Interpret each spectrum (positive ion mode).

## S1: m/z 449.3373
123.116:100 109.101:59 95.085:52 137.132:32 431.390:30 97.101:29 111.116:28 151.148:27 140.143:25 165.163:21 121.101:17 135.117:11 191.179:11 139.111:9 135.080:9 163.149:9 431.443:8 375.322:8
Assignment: Ranked ion formulas (unconfirmed): C26H45N2O4+ (88% of fragment height). If right, neutral C26H44N2O4, [M+H]+. If C26H45N2O4+: fragment formulas: 191.179 C14H23+, 165.163 C12H21+, 163.149 C12H19+, 151.148 C11H19+, 140.143 C9H18N+, 139.111 C9H15O+, 137.132 C10H17+, 135.117 C10H15+, 135.080 C9H11O+, 123.116 C9H15+, 121.101 C9H13+, 111.116 C8H15+, 109.101 C8H13+, 97.101 C7H13+, 95.085 C7H11+. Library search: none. Observed at 2230 s.

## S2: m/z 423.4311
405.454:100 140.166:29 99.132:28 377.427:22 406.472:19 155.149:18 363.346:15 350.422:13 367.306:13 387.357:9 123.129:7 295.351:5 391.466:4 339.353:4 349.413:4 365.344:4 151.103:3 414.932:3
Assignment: Best ion formula, uncertain: C27H55N2O+. This scan alone may not settle the call. Much of the strong signal is not assigned to this ion. Observed at 2241 s.

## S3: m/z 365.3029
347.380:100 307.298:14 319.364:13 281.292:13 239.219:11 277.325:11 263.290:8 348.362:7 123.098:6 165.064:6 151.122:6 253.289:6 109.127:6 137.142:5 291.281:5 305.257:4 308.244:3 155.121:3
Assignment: Best ion formula, uncertain: C23H41O3+. This scan alone may not settle the call. Observed at 2242 s.

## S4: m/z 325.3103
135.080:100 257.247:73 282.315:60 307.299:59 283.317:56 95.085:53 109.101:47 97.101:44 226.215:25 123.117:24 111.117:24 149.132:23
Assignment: C21H41O2+; most likely C21H40O2 as [M+H]+. No structure assigned. Observed at 2246 s.
Annotated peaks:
307.299: C21H39O+ (H2O lost)
257.247: C16H33O2+ (C5H8 lost)
149.132: C11H17+
123.117: C9H15+
111.117: C8H15+
109.101: C8H13+
97.101: C7H13+
95.085: C7H11+

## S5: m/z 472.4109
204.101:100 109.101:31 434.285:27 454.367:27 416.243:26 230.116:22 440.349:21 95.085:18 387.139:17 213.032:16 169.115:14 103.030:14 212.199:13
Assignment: By mass alone: 109.101 C8H13+, 95.085 C7H11+. Ranked ion formulas (unconfirmed): C31H54NO2+ (50% of fragment height); C26H54N3O4+ (56% of fragment height). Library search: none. Observed at 2247 s.

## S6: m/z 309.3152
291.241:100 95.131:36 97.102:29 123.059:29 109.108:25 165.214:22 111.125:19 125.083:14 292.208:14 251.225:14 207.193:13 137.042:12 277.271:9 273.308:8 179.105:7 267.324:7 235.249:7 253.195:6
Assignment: Composition C21H41O+; not identified further. This scan alone may not settle the call. Observed at 2251 s.

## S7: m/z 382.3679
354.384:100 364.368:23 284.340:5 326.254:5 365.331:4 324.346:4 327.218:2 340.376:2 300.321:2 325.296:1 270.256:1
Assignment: Composition C24H48NO2+; not identified further. This scan alone may not settle the call. Much of the strong signal is not assigned to this ion. Observed at 2261 s.

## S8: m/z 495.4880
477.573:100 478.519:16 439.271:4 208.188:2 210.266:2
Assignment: Composition C31H63N2O2+; not identified further. This scan alone may not settle the call. Much of the strong signal is not assigned to this ion. Observed at 2268 s.

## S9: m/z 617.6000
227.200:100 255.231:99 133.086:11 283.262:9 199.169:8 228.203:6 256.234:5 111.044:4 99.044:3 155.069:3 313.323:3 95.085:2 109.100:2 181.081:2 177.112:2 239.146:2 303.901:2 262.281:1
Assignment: Ranked ion formulas (unconfirmed): C40H77N2O2+ (62% of fragment height). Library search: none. Observed at 2273 s.

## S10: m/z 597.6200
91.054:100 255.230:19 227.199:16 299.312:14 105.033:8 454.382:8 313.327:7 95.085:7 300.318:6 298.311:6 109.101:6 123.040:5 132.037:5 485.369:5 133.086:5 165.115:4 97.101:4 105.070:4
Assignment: By mass alone: 109.101 C8H13+, 95.085 C7H11+, 91.054 C7H7+. Ranked ion formulas (unconfirmed): C39H81O3+ (55% of fragment height). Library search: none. Observed at 2275 s.

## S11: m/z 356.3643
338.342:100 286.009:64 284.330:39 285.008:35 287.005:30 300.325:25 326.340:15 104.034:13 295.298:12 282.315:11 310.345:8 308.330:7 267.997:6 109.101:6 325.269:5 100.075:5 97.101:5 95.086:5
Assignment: By mass alone: 109.101 C8H13+, 104.034 C3H6NO3+. No confident formula. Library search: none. Observed at 2278 s.

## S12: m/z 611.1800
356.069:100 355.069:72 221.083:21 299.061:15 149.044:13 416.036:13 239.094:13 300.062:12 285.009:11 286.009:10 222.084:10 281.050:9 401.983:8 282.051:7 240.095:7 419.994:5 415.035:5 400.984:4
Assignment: Reads as siloxane background ion. Observed at 2280 s.

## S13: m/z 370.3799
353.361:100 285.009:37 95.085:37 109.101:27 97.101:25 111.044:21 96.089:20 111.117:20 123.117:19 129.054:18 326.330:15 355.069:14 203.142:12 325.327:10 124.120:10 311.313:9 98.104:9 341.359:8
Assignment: By mass alone: 123.117 C9H15+, 111.117 C8H15+, 109.101 C8H13+, 97.101 C7H13+, 95.085 C7H11+. No confident formula. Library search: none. Observed at 2281 s.

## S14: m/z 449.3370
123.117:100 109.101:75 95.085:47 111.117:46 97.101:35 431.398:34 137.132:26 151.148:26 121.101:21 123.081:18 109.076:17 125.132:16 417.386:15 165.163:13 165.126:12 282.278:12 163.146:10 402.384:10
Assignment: By mass alone: 165.163 C12H21+, 151.148 C11H19+, 137.132 C10H17+, 125.132 C9H17+, 123.117 C9H15+, 121.101 C9H13+, 111.117 C8H15+, 109.101 C8H13+, 109.076 C6H9N2+, 97.101 C7H13+, 95.085 C7H11+. Ranked ion formulas (unconfirmed): C26H45N2O4+ (77% of fragment height). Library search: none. Observed at 2297 s.

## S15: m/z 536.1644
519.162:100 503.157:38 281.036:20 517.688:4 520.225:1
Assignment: Reads as siloxane background ion. This scan alone may not settle the call. Observed at 2299 s.

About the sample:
Organism: Homo sapiens
MS platform: LTQ Orbitrap Velos
Time: 12 h
Method: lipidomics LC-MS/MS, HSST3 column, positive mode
Treatment: icMERS-CoV infection
Material: primary lung fibroblasts
Data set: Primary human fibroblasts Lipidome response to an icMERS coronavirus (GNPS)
